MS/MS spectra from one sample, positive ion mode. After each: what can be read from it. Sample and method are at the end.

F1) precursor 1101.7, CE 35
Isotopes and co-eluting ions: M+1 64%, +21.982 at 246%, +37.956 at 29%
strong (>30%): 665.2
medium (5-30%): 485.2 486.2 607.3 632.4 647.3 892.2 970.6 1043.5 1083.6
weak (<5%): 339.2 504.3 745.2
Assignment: [M+H]+ of C60H92N8O11; a weak lead is Aureobasidin A, CCC(C)C1NC(=O)C2CCCN2C(=O)C(Cc2ccccc2)N(C)C(=O)C(Cc2ccccc2)NC(=O)C(C(C)C)N(C)C(=O)C(C(C)CC)OC(=O)C(C(C)(C)O)N(C)C(=O)C(CC(C)C)NC(=O)C(C(C)C)N(C)C1=O or something close to it. This scan alone may not settle the call. Retention time: 5.7 min.
Candidates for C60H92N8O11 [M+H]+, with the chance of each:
- Aureobasidin A, CCC(C)C1NC(=O)C2CCCN2C(=O)C(Cc2ccccc2)N(C)C(=O)C(Cc2ccccc2)NC(=O)C(C(C)C)N(C)C(=O)C(C(C)CC)OC(=O)C(C(C)(C)O)N(C)C(=O)C(CC(C)C)NC(=O)C(C(C)C)N(C)C1=O (0.52)
- CCC(C)C1OC(=O)C(C(C)(C)O)N(C)C(=O)C(CC(C)C)NC(=O)C(C(C)C)N(C)C(=O)C(CC(C)C)NC(=O)C2CCCN2C(=O)C(Cc2ccccc2)N(C)C(=O)C(Cc2ccccc2)NC(=O)C(C(C)C)N(C)C1=O (0.09)
- CCC(C)C1NC(=O)C2CCCN2C(=O)C(Cc2ccccc2)N(C)C(=O)C(Cc2ccccc2)NC(=O)C(C(C)C)N(C)C(=O)C(C(C)CC)OC(=O)C(C(O)CC)N(C)C(=O)C(CC(C)C)NC(=O)C(C(C)C)N(C)C1=O (0.05)
- CCC(C)C1N=C(O)C2CCCN2C(=O)C(C(O)c2ccccc2)N(C)C(=O)C(Cc2ccccc2)N=C(O)C(C(C)C)N(C)C(=O)C(C(C)CC)OC(=O)C(C(C)C)N(C)C(=O)C(CC(C)C)N=C(O)C(C(C)C)N(C)C1=O (0.03)
- CCC(C)C1NC(=O)C2CCCN2C(=O)C(Cc2ccccc2)N(C)C(=O)C(Cc2ccccc2)NC(=O)C(C(C)C)N(C)C(=O)C(C(C)CC)OC(=O)C(C(C)(C)O)N(C)C(=O)C(C(C)CC)NC(=O)C(C(C)C)N(C)C1=O (0.03)
- not listed (0.28)

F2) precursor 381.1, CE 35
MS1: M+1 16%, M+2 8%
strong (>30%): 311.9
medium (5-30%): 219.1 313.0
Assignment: Likely inorganic or metal-containing ion. This scan alone may not settle the call. Retention time: 6.4 min.

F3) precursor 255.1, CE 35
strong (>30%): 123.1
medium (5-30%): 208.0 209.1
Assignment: Best ion formula, uncertain: C11H15N2O5+. Retention time: 7.3 min.

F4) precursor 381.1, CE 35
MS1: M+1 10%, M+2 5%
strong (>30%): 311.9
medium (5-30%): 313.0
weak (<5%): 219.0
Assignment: Likely inorganic or metal-containing ion. This scan alone may not settle the call. Retention time: 7.7 min.

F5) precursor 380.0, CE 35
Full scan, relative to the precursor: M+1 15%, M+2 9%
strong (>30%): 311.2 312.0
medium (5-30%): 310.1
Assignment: Likely inorganic or metal-containing ion. This scan alone may not settle the call. Retention time: 7.7 min.

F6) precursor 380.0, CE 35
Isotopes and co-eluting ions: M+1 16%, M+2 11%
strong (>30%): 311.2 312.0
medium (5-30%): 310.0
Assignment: Likely inorganic or metal-containing ion. This scan alone may not settle the call. Retention time: 7.8 min.

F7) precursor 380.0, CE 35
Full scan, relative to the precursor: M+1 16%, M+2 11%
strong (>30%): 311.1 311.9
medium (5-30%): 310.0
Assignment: Likely inorganic or metal-containing ion. This scan alone may not settle the call. Retention time: 7.8 min.

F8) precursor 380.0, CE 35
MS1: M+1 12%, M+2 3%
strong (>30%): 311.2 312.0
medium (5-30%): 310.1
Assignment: Likely inorganic or metal-containing ion. This scan alone may not settle the call. Retention time: 7.8 min.

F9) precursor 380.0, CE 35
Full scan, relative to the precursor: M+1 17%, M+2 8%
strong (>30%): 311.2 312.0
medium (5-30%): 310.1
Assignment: Likely inorganic or metal-containing ion. This scan alone may not settle the call. Retention time: 7.9 min.

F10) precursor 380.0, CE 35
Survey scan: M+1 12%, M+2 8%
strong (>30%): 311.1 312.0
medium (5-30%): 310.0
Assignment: Likely inorganic or metal-containing ion. This scan alone may not settle the call. Retention time: 7.9 min.

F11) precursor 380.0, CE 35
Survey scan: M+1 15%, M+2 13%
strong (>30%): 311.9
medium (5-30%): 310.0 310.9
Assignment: Likely inorganic or metal-containing ion. Retention time: 7.9 min.

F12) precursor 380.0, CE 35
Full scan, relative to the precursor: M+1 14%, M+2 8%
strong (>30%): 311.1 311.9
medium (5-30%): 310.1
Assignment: Likely inorganic or metal-containing ion. This scan alone may not settle the call. Retention time: 8.0 min.

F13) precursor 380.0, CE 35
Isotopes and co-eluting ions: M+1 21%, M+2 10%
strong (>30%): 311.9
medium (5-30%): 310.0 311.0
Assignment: Likely inorganic or metal-containing ion. This scan alone may not settle the call. Retention time: 8.0 min.

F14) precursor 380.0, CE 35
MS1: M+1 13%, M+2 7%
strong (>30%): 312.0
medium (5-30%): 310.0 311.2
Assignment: Likely inorganic or metal-containing ion. This scan alone may not settle the call. Retention time: 8.0 min.

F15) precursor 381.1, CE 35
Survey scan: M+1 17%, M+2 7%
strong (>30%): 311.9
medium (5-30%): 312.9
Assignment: Likely inorganic or metal-containing ion. Retention time: 8.0 min.

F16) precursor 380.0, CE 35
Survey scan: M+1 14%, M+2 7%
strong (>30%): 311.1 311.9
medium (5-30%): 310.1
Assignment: Likely inorganic or metal-containing ion. This scan alone may not settle the call. Retention time: 8.1 min.

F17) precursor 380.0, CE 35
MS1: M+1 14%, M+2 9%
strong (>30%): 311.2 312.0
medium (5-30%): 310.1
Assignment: Likely inorganic or metal-containing ion. This scan alone may not settle the call. Retention time: 8.1 min.

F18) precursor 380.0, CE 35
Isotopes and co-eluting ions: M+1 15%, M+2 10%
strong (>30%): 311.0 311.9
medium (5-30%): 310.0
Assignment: Likely inorganic or metal-containing ion. This scan alone may not settle the call. Retention time: 8.1 min.

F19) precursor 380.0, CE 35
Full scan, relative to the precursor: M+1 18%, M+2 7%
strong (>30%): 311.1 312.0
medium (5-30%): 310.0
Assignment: Likely inorganic or metal-containing ion. This scan alone may not settle the call. Retention time: 8.1 min.

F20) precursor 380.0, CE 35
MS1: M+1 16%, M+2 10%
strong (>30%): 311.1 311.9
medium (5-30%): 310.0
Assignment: Likely inorganic or metal-containing ion. This scan alone may not settle the call. Retention time: 8.2 min.

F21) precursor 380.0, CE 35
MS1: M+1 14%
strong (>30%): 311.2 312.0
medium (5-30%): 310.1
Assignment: Likely inorganic or metal-containing ion. This scan alone may not settle the call. Retention time: 8.2 min.

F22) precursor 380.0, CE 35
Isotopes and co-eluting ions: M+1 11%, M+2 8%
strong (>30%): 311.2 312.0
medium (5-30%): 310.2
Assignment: Likely inorganic or metal-containing ion. This scan alone may not settle the call. Retention time: 8.2 min.

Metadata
Source given for the study: Spinacia oleracea
Mass spectrometer: LTQ-FT (Thermo Fisher Scientific)
Sample: tissue: leaf; treatment: UV cut film; cultivar: Nihon
Accession: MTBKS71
